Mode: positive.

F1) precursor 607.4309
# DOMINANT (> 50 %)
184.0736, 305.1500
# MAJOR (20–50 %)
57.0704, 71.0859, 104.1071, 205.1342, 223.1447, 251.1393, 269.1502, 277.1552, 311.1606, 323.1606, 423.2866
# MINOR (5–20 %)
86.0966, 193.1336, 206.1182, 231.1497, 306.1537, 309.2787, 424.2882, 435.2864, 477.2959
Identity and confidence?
By mass alone: 104.1071 C5H14NO+, 86.0966 C5H12N+, 71.0859 C5H11+, 57.0704 C4H9+. Possible markers: 104.1071 (choline). RT 411 s.

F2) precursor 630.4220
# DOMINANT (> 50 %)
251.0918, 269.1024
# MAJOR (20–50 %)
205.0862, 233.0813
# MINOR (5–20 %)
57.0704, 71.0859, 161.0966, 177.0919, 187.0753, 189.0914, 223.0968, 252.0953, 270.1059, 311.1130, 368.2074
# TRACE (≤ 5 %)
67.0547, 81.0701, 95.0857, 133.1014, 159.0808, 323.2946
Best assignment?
By mass alone: 71.0859 C5H11+, 57.0704 C4H9+. RT 399 s.

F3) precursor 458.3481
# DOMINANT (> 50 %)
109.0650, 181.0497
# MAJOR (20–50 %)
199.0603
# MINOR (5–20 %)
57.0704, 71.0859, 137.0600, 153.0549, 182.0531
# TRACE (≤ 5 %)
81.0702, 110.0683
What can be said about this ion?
The ion is C25H48NO6+. A better scan would help confirm this. (p = 0.92). RT 402 s.
Assigned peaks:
  57.0704: C4H9+
  71.0859: C5H11+
  81.0702: C6H9+
  109.0650: C7H9O+
  137.0600: C8H9O2+
  153.0549: C8H9O3+
  181.0497: C9H9O4+
  199.0603: C9H11O5+

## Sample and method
Organism: Mus musculus
Mass spectrometer: Q Exactive
Sample metadata: method: C18 positive mode DDA Q Exactive
Project: Maternal Infant Mouse Antibiotics
